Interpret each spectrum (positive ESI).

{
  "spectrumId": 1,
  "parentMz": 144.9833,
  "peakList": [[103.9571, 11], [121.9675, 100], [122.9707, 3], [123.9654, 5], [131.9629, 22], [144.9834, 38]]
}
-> Probably not a sample metabolite as such: chromium adduct ion, CrC2H7NO3+. This scan alone may not settle the call. (p = 0.76). Eluted at 6.9 min.

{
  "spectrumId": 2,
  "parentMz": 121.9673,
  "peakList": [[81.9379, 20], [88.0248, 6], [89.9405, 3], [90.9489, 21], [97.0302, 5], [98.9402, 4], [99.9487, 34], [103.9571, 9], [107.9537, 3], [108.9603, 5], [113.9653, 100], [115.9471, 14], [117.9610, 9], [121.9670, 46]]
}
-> Likely inorganic or metal-containing ion. (p = 0.80). Eluted at 6.9 min.

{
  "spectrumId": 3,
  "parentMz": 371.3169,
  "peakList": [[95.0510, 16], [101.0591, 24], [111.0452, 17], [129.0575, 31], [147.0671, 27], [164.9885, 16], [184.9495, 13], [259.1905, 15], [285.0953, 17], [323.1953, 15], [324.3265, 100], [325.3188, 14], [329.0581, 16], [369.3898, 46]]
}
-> Tentative composition C22H43O4+. This scan alone may not settle the call. Much of the strong signal is not assigned to this ion. Eluted at 6.9 min.

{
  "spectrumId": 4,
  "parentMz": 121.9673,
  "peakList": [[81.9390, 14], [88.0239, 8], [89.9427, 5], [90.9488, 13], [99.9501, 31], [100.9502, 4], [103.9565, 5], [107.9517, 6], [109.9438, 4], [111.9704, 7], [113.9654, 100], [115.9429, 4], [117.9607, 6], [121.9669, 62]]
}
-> Likely inorganic or metal-containing ion. (p = 0.80). Eluted at 6.9 min.

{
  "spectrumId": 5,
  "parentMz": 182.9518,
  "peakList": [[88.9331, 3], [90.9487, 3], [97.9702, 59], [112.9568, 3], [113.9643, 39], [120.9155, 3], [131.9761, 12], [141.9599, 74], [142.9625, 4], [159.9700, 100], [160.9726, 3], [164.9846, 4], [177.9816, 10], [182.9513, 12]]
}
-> Likely inorganic or metal-containing ion. (p = 0.80). Eluted at 6.9 min.

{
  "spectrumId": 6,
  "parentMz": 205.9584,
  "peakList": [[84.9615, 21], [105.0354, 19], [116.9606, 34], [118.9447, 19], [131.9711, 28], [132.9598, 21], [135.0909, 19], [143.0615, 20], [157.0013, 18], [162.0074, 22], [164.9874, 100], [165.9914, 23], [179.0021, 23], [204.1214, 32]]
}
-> Unknown. Eluted at 6.9 min.

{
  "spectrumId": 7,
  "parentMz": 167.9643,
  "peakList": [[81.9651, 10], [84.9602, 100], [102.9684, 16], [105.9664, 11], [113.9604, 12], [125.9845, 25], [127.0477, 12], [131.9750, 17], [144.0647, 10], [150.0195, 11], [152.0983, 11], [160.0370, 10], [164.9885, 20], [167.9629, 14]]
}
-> Likely inorganic or metal-containing ion. This scan alone may not settle the call. (p = 0.78). Eluted at 6.9 min.

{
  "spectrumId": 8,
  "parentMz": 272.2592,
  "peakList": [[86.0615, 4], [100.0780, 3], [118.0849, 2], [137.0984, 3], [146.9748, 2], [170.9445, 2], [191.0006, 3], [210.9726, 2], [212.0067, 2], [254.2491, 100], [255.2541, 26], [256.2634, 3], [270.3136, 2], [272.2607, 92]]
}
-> Ion formula C16H34NO2+; adduct and structure open. This scan alone may not settle the call. (p = 0.91). Eluted at 6.9 min.
Peak assignments: 86.0615 C4H8NO+; 254.2491 C16H32NO+; 272.2607 C16H34NO2+ precursor

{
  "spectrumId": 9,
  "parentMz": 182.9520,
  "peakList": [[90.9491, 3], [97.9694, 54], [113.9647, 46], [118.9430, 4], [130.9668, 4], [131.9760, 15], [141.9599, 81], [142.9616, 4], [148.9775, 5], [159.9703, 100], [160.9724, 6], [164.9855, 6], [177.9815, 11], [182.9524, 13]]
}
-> Likely inorganic or metal-containing ion. (p = 0.80). Eluted at 6.9 min.

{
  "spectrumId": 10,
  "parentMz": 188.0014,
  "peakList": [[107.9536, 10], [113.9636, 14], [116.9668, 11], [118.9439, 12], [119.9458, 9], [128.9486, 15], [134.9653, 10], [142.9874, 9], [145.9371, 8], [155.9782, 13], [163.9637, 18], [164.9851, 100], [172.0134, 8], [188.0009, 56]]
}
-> Likely inorganic or metal-containing ion. (p = 0.65). Eluted at 6.9 min.

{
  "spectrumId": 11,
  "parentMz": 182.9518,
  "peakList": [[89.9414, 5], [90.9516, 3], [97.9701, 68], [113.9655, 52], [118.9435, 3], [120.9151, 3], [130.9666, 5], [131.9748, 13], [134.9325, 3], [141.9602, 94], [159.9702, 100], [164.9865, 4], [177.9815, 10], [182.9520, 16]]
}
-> Likely inorganic or metal-containing ion. (p = 0.80). Eluted at 7.0 min.

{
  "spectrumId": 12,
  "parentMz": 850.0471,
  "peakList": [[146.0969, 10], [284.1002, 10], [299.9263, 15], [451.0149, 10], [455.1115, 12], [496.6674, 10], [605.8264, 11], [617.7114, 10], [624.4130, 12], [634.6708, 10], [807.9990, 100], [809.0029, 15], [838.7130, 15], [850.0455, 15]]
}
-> Unknown. Eluted at 7.0 min.

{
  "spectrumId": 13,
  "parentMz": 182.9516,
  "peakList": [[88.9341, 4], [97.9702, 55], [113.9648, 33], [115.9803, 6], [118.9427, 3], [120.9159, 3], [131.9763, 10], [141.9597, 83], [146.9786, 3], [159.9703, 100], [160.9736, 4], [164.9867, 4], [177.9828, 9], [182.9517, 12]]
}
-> Likely inorganic or metal-containing ion. (p = 0.80). Eluted at 7.0 min.

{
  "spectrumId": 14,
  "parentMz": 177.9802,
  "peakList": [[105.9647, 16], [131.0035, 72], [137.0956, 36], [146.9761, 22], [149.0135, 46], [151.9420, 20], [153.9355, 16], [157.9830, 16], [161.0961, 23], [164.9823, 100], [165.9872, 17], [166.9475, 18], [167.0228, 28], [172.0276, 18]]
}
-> No annotation. Eluted at 7.0 min.

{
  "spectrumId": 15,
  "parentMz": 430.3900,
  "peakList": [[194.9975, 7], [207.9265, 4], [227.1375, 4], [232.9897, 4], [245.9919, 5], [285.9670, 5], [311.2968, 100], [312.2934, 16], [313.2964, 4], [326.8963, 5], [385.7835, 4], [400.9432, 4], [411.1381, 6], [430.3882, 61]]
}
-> Formula candidates: C25H52NO4+ 0.24. Eluted at 7.0 min.

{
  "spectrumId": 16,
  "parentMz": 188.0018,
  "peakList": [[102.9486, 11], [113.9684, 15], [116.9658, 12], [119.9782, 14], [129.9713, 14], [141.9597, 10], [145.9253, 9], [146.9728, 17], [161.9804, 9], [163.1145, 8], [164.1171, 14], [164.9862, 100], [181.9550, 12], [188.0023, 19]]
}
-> Likely inorganic or metal-containing ion. (p = 0.65). Eluted at 7.0 min.

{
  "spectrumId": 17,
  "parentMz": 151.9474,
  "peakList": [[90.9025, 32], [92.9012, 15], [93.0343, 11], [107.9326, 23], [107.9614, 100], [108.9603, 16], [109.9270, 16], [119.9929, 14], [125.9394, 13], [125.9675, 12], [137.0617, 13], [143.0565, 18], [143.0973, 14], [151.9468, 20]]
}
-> Not annotated. Eluted at 7.0 min.

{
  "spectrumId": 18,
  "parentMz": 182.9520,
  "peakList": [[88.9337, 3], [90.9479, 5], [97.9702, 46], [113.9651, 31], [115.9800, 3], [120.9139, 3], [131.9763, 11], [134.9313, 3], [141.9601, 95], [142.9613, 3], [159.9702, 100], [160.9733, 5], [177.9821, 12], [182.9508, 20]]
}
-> Likely inorganic or metal-containing ion. (p = 0.80). Eluted at 7.1 min.

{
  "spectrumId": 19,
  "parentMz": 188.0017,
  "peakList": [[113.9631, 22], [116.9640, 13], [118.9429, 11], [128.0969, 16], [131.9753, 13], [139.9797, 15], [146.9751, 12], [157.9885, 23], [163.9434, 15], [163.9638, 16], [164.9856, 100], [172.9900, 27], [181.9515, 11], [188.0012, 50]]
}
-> Likely inorganic or metal-containing ion. (p = 0.65). Eluted at 7.1 min.

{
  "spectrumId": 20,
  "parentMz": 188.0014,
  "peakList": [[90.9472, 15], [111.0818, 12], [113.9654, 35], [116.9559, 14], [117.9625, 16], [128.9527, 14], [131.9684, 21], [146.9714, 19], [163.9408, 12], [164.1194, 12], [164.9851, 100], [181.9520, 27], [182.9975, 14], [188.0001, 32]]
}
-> No confident match or formula. Eluted at 7.1 min.

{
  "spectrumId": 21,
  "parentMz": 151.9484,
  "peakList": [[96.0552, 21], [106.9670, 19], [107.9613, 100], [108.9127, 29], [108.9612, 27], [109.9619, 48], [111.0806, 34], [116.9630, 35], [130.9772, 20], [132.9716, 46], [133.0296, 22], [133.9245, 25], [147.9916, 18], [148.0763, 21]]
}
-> Likely inorganic or metal-containing ion. (p = 0.65). Eluted at 7.1 min.

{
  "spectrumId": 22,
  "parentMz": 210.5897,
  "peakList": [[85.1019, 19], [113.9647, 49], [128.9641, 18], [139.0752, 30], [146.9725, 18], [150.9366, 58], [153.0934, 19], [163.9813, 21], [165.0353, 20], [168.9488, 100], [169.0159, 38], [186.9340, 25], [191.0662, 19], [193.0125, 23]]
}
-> Unassigned. Eluted at 7.1 min.

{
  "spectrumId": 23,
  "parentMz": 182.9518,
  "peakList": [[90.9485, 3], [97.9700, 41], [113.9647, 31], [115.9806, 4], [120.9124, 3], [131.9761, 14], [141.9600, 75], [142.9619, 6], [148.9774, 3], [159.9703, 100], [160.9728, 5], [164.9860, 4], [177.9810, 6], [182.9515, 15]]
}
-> Likely inorganic or metal-containing ion. (p = 0.80). Eluted at 7.1 min.

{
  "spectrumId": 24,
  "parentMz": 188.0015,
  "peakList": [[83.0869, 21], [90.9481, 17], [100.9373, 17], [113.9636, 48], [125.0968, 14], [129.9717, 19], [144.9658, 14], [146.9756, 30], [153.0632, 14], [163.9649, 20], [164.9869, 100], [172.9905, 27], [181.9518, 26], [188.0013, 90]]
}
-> Likely inorganic or metal-containing ion. (p = 0.65). Eluted at 7.1 min.

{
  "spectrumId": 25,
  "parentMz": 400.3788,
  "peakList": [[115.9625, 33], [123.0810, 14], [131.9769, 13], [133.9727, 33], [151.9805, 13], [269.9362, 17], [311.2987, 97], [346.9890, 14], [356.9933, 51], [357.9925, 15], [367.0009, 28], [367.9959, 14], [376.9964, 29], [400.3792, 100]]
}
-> Tentative composition C24H50NO3+. Much of the strong signal is not assigned to this ion. Eluted at 7.1 min.

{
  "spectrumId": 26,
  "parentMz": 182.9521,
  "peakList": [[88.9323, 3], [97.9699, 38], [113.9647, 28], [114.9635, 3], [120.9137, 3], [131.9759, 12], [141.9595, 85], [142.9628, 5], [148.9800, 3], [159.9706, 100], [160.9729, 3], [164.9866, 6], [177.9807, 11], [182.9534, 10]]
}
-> Likely inorganic or metal-containing ion. (p = 0.80). Eluted at 7.1 min.

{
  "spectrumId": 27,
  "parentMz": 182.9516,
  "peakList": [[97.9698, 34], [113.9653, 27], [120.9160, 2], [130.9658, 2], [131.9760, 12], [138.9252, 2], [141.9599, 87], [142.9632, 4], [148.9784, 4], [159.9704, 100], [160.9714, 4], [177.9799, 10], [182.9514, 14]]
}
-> Likely inorganic or metal-containing ion. (p = 0.80). Eluted at 7.2 min.

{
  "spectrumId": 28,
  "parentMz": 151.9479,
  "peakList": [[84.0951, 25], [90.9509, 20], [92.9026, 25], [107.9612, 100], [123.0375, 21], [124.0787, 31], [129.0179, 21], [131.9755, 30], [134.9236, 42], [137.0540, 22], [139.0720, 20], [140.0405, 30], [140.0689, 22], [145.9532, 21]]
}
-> Likely inorganic or metal-containing ion. (p = 0.65). Eluted at 7.2 min.

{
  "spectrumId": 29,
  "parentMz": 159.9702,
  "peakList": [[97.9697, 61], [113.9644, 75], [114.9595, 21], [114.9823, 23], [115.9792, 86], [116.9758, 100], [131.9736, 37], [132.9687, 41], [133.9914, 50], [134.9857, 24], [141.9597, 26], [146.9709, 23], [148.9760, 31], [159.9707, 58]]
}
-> Likely inorganic or metal-containing ion. (p = 0.65). Eluted at 7.2 min.

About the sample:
Mass spectrometer: maXis 4G
Sample metadata: run type: blank
Project: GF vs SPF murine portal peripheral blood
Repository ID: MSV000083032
